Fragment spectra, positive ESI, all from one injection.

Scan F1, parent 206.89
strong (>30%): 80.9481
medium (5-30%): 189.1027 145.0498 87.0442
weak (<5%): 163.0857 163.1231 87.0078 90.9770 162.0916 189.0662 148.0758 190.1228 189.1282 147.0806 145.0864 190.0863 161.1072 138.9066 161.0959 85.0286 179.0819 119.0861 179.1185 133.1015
Not annotated. Elutes at 0.6 min.

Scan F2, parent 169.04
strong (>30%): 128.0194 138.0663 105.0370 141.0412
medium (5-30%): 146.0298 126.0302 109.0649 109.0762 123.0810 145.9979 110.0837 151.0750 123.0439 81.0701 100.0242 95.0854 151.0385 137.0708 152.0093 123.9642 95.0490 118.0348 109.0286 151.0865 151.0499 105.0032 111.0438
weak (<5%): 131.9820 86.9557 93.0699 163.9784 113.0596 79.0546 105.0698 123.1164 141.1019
Fragments with one fitting formula: 109.0649 C7H9O+, 95.0490 C6H7O+, 81.0701 C6H9+. Elutes at 0.9 min.

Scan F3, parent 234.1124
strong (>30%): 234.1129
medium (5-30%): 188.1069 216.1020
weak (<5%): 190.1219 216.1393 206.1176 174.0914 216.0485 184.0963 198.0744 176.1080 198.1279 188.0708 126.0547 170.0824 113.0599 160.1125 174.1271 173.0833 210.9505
Fragments with one fitting formula: 160.1125 C11H14N+, 126.0547 C6H8NO2+, 113.0599 C6H9O2+. Elutes at 2.1 min.

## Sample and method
Source given for the study: environmental samples
MS platform: Q Exactive
Latitude and longitude as deposited: 34.85 N, 121.48 W
Method: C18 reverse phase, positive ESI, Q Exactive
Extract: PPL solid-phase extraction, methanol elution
Material: seawater dissolved organic matter
Dataset: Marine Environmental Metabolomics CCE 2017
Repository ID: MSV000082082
